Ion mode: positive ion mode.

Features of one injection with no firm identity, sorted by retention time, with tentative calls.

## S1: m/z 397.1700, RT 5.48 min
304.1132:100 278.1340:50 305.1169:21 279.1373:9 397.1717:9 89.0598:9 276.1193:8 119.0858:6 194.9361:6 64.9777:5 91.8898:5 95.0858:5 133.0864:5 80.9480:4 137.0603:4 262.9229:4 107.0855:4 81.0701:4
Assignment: Low-mass fragments fit 119.0858 C9H11+, 89.0598 C4H9O2+. No confident formula. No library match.

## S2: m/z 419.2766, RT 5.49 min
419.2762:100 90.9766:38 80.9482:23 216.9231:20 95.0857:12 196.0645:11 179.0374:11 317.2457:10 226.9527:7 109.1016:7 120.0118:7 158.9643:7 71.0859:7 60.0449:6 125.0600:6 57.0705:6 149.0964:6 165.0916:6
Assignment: Composition C23H40NaO5+; not identified further. A better scan would help confirm this.

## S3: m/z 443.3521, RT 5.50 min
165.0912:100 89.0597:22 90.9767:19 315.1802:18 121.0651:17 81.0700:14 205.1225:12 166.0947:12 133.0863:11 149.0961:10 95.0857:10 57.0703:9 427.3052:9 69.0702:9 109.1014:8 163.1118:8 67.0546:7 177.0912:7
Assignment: Likely formula C29H46O3 ([M+H]+, ion C29H47O3+). Likely class: Prenol lipids. (p = 0.79).
Candidates for C29H46O3 [M+H]+, with the chance of each: CC(C)=CCCC(C)=CCCC(C)=CCCC(C)(O)CCc1c(C)c(O)c(C)c(C)c1O 0.17; CC(C)=CCCC(C)=CCCC(C)=CCCC(C)(O)CCc1c(C)c(C)c(O)c(O)c1C 0.05; something else 0.78
Peak formulas, by exact mass: 57.0703 C4H9+; 67.0546 C5H7+; 69.0702 C5H9+; 81.0700 C6H9+; 95.0857 C7H11+; 109.1014 C8H13+; 121.0651 C8H9O+; 149.0961 C10H13O+; 163.1118 C11H15O+; 165.0912 C10H13O2+; 177.0912 C11H13O2+; 205.1225 C13H17O2+
